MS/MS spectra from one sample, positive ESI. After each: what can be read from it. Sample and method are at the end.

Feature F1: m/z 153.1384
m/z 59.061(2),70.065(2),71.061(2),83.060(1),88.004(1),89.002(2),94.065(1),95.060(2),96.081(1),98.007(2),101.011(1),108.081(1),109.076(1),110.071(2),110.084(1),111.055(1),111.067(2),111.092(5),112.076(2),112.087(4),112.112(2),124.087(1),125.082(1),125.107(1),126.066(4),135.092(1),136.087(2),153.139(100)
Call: Best ion formula, uncertain: C9H17N2+. Elutes at 7.5 min.

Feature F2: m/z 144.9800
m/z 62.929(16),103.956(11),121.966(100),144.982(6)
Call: Reads as inorganic or metal-containing ion. This scan alone may not settle the call. (p = 0.78). Elutes at 7.6 min.

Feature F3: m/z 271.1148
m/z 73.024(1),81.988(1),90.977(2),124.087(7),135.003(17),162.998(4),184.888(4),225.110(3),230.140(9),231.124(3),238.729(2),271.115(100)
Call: Reads as inorganic or metal-containing ion. This scan alone may not settle the call. (p = 0.78). Elutes at 7.6 min.

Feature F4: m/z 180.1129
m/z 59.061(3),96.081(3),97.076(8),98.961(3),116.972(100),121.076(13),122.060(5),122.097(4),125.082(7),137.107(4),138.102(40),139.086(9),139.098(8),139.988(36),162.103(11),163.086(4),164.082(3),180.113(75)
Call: Likely formula C9H13N3O ([M+H]+, ion C9H14N3O+). Elutes at 7.6 min.

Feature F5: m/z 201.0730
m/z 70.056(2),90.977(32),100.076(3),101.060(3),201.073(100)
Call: Best ion formula, uncertain: C7H14NaO5+. This scan alone may not settle the call. Elutes at 7.6 min.

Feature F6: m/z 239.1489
m/z 62.982(6),73.029(24) "C3H5O2+",89.060(100) "C4H9O2+",90.977(5),133.086(32) "C6H13O3+",151.039(4),195.123(9) "C8H19O5+"
Call: Likely pentaethylene glycol, OCCOCCOCCOCCOCCO (C10H22O6, [M+H]+). Class: Organooxygen compounds. (p = 0.86). Elutes at 7.6 min.
Chance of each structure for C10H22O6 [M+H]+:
pentaethylene glycol, OCCOCCOCCOCCOCCO, p=86%
not listed, p=14%

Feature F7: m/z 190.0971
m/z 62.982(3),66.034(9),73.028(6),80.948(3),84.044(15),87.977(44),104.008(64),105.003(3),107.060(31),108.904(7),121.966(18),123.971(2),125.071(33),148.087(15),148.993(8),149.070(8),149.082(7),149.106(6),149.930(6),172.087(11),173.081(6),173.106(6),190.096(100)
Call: Best ion formula, uncertain: C10H12N3O+. Elutes at 7.6 min.

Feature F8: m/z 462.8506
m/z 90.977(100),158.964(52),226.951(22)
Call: Reads as salt cluster ion (C4H8O10Cl2Na6K+). (p = 0.87). Elutes at 7.6 min.

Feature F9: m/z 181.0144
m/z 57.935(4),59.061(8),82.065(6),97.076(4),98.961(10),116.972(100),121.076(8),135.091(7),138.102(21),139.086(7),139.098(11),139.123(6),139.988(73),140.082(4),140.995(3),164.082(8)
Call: Reads as nickel adduct ion (NiC6H9N3+). (p = 0.54). Elutes at 7.6 min.

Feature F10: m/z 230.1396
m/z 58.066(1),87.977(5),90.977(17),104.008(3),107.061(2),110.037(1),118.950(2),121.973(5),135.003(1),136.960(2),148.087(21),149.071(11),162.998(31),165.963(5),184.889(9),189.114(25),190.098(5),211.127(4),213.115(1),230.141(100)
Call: Best ion formula, uncertain: C12H16N5+. This scan alone may not settle the call. Elutes at 7.6 min.

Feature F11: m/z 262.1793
m/z 57.070(6) "C4H9+",58.065(23) "C3H8N+",59.061(15),71.975(1),80.948(2),149.060(2) "C9H9O2+",150.841(1),189.091(6) "C12H13O2+",198.109(1),245.153(3) "C16H21O2+",262.180(100) "precursor"
Call: The ion is C16H24NO2+. This scan alone may not settle the call. (p = 0.97). Elutes at 7.6 min.

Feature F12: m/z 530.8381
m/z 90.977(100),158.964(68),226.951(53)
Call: Reads as salt cluster ion (C5H9O12Cl2Na7K+). (p = 0.85). Elutes at 7.7 min.

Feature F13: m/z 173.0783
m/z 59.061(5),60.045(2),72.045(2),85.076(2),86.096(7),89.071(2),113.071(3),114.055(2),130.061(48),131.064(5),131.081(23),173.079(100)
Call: Low-mass fragments fit 131.081 C5H11N2O2+, 114.055 C5H8NO2+, 113.071 C5H9N2O+. Elutes at 7.8 min.

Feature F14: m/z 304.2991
m/z 58.066(16) "C3H8N+",59.061(15),60.045(7),64.978(2),91.054(53) "C7H7+",101.071(64),162.042(2),212.237(26) "C14H30N+",304.299(100) "precursor"
Call: The ion is C21H38N+. Class: Benzene and substituted derivatives. (p = 1.00). Elutes at 7.8 min.

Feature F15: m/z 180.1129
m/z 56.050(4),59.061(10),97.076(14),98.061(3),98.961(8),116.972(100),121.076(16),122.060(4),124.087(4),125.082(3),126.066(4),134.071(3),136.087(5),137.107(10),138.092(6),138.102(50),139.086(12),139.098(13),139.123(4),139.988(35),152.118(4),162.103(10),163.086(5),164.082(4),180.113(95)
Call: Likely formula C9H13N3O ([M+H]+, ion C9H14N3O+). Elutes at 7.8 min.

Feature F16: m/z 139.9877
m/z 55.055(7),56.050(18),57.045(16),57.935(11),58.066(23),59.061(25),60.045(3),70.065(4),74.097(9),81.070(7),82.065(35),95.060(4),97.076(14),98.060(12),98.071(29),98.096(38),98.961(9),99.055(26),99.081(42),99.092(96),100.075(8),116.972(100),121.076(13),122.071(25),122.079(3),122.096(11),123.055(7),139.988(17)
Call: No annotation. Elutes at 7.8 min.

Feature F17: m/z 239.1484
m/z 56.986(4),62.982(8),73.028(14) "C3H5O2+",89.060(100) "C4H9O2+",90.977(5),102.003(4),103.045(4),133.086(36) "C6H13O3+",191.095(5),195.122(7) "C8H19O5+"
Call: Likely pentaethylene glycol, OCCOCCOCCOCCOCCO (C10H22O6, [M+H]+). (p = 0.89). Elutes at 7.8 min.
Chance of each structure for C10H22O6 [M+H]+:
pentaethylene glycol, OCCOCCOCCOCCOCCO, p=89%
not listed, p=11%

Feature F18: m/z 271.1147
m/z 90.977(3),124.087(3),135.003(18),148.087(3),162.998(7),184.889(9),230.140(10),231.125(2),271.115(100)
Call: Reads as inorganic or metal-containing ion. This scan alone may not settle the call. (p = 0.78). Elutes at 7.8 min.

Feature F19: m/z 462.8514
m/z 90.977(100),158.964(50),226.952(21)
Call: Reads as salt cluster ion (C4H8O10Cl2Na6K+). (p = 0.87). Elutes at 7.8 min.

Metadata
Source given for the study: environmental samples
Instrument: Q Exactive
Preparation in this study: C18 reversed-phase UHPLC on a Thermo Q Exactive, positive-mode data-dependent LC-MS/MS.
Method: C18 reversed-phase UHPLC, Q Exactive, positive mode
Study: EMP 500 Metabolomics
